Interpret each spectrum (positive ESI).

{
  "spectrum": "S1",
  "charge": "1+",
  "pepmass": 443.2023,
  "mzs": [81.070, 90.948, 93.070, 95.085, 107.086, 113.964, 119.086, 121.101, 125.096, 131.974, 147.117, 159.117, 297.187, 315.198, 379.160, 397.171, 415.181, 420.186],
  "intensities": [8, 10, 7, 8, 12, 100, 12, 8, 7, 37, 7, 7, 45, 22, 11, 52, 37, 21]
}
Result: By mass alone: 159.117 C12H15+, 147.117 C11H15+, 125.096 C8H13O+, 121.101 C9H13+, 119.086 C9H11+, 107.086 C8H11+, 95.085 C7H11+, 93.070 C7H9+, 81.070 C6H9+. Eluted at 5.7 min.

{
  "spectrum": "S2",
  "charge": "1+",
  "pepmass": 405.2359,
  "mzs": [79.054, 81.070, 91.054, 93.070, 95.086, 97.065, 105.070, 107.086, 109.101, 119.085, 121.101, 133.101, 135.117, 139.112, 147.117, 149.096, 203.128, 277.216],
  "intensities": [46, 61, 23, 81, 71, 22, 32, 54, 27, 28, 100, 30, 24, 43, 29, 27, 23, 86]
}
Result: By mass alone: 149.096 C10H13O+, 147.117 C11H15+, 139.112 C9H15O+, 135.117 C10H15+, 133.101 C10H13+, 121.101 C9H13+, 119.085 C9H11+, 109.101 C8H13+, 107.086 C8H11+, 105.070 C8H9+, 97.065 C6H9O+, 95.086 C7H11+, 93.070 C7H9+, 91.054 C7H7+, 81.070 C6H9+, 79.054 C6H7+. Often a marker: 91.054 (benzyl or tropylium); isomers are possible. Eluted at 5.3 min.

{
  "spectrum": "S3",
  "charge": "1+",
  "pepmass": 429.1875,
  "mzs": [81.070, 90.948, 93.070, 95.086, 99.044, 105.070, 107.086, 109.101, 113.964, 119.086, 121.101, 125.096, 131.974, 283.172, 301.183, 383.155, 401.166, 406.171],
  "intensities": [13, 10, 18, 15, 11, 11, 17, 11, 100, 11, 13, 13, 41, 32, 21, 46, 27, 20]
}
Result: Best ion formula, uncertain: C22H30NaO7+. Some main peaks are unassigned, so the spectrum may be mixed. Eluted at 5.4 min.

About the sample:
Organism listed for the study: Homo sapiens
Acquired on: Q Exactive
Material: surface swab
Setting: house
Extract: ethanol
Dataset: Homechem LCMS data
Keywords: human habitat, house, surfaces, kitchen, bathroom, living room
